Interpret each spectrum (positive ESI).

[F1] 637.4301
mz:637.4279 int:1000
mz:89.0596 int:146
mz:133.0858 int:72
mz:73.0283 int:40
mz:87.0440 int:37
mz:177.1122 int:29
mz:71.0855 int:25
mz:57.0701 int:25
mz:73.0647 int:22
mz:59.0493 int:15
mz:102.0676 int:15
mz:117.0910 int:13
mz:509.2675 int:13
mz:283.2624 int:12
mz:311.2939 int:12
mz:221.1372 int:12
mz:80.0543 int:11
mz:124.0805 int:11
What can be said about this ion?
Likely formula C34H62O9 ([M+Na]+, ion C34H62NaO9+). This ion alone may not settle the call. Observed at 475 s.
Fragment ions: 57.0701: C4H9+; 59.0493: C3H7O+; 71.0855: C5H11+; 73.0283: C3H5O2+; 73.0647: C4H9O+; 87.0440: C4H7O2+; 117.0910: C6H13O2+; 283.2624: C18H35O2+; 311.2939: C20H39O2+; 637.4279: precursor

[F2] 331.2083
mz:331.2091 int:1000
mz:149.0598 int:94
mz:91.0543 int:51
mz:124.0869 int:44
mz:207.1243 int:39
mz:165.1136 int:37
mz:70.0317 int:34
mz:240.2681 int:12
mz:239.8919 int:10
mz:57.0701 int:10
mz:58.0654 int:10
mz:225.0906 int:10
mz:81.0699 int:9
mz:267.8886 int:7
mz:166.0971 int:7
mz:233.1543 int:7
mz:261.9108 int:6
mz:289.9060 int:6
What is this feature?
Tentative composition C13H27N6O4+. The call may need more than this one scan. Observed at 549 s.
Fragment ions: 57.0701: C4H9+; 58.0654: C3H8N+; 81.0699: C6H9+; 91.0543: C7H7+; 124.0869: C6H10N3+; 149.0598: C9H9O2+; 165.1136: C8H13N4+; 166.0971: C8H12N3O+; 207.1243: C10H15N4O+; 331.2091: precursor

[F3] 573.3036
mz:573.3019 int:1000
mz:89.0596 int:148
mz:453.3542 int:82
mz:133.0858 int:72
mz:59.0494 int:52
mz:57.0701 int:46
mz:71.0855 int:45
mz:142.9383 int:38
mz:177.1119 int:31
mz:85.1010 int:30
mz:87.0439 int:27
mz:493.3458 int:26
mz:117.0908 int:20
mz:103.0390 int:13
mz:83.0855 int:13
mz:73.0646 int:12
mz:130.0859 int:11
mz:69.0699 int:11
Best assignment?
Losses from the precursor: SO3 to 493.3458. Small ions: 133.0858 C6H13O3+, 130.0859 C6H12NO2+, 117.0908 C6H13O2+, 103.0390 C4H7O3+, 89.0596 C4H9O2+, 87.0439 C4H7O2+, 85.1010 C6H13+, 83.0855 C6H11+, 73.0646 C4H9O+, 71.0855 C5H11+, 69.0699 C5H9+, 59.0494 C3H7O+, 57.0701 C4H9+. Observed at 488 s.

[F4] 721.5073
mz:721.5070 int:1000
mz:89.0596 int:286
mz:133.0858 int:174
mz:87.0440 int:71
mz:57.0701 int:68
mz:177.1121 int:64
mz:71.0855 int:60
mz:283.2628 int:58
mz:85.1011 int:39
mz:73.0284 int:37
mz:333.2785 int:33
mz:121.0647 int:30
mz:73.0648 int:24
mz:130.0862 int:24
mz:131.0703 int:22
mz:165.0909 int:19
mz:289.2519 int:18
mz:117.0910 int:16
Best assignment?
Tentative composition C36H74NaO12+. This ion alone may not settle the call. Observed at 477 s.
Fragment ions: 57.0701: C4H9+; 71.0855: C5H11+; 73.0284: C3H5O2+; 73.0648: C4H9O+; 85.1011: C6H13+; 87.0440: C4H7O2+; 89.0596: C4H9O2+; 117.0910: C6H13O2+; 121.0647: C8H9O+; 131.0703: C6H11O3+; 133.0858: C6H13O3+; 165.0909: C10H13O2+; 177.1121: C8H17O4+; 283.2628: C18H35O2+; 289.2519: C20H33O+; 333.2785: C22H37O2+; 721.5070: precursor

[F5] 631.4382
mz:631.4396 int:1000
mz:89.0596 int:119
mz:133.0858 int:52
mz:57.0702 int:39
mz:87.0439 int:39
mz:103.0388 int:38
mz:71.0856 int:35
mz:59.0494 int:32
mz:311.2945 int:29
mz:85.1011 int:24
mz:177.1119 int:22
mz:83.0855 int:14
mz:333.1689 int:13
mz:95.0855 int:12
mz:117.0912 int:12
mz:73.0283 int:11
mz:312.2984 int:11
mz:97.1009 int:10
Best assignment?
Tentatively CCCCCCCCCCCCCCCC(=O)OCCOCCOCCOCCOCCOCCOCCOCCO or a related isomer (C32H64O10, [M+Na]+). This ion alone may not settle the call. Observed at 502 s.
Fragment ions: 57.0702: C4H9+; 59.0494: C3H7O+; 71.0856: C5H11+; 73.0283: C3H5O2+; 83.0855: C6H11+; 85.1011: C6H13+; 87.0439: C4H7O2+; 89.0596: C4H9O2+; 95.0855: C7H11+; 97.1009: C7H13+; 103.0388: C4H7O3+; 117.0912: C6H13O2+; 133.0858: C6H13O3+; 177.1119: C8H17O4+; 311.2945: C20H39O2+; 631.4396: precursor

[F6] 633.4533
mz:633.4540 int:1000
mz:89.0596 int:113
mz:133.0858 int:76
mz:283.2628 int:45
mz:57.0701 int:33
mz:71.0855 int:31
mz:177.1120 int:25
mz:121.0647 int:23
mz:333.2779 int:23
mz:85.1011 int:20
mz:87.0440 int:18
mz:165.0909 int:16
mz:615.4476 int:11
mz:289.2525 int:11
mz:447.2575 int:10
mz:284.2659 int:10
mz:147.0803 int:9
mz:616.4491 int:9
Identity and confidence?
Tentatively CCCCCCCCCCCCOCCCCOCCOCCOCCOCCOCCOCCOCCOCCO or a related isomer (C32H66O10, [M+Na]+). Class: Organooxygen compounds. This ion alone may not settle the call. Observed at 480 s.
Fragment ions: 57.0701: C4H9+; 71.0855: C5H11+; 85.1011: C6H13+; 87.0440: C4H7O2+; 89.0596: C4H9O2+; 121.0647: C8H9O+; 133.0858: C6H13O3+; 147.0803: C10H11O+; 165.0909: C10H13O2+; 177.1120: C8H17O4+; 283.2628: C18H35O2+; 289.2525: C20H33O+; 333.2779: C22H37O2+; 447.2575: C20H40NaO9+; 633.4540: precursor

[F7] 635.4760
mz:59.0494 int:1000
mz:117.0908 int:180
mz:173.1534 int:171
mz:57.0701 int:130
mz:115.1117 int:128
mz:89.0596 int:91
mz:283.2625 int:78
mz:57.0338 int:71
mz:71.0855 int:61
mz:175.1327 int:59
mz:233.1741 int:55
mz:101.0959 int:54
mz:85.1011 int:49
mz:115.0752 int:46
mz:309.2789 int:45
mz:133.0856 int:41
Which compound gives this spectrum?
Small ions: 173.1534 C10H21O2+, 117.0908 C6H13O2+, 115.1117 C7H15O+, 101.0959 C6H13O+, 89.0596 C4H9O2+, 71.0855 C5H11+, 59.0494 C3H7O+, 57.0701 C4H9+, 57.0338 C3H5O+. Observed at 584 s.

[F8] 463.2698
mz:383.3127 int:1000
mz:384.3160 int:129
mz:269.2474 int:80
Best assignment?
Likely 2-[2-(2-pentadecoxyethoxy)ethoxy]ethyl hydrogen sulfate, CCCCCCCCCCCCCCCOCCOCCOCCOS(=O)(=O)O or a close isomer (C21H44O7S, [M+Na]+). Class: Organic sulfuric acids and derivatives. Observed at 477 s.
Ranked candidates for C21H44O7S [M+Na]+: 0.70 2-[2-(2-pentadecoxyethoxy)ethoxy]ethyl hydrogen sulfate, CCCCCCCCCCCCCCCOCCOCCOCCOS(=O)(=O)O; 0.30 none of these
Fragment ions: 269.2474: C17H33O2+; 383.3127: C21H44NaO4+ (SO3 lost)

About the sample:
Source given for the study: built environment
MS platform: Q Exactive
Method: C18 positive ESI Q Exactive Plus
Extract: 50% ethanol
Setting: teaching building
Material: metal surface swab
Surface location: stair_handrail
Dataset: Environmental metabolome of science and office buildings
Tags: built environment
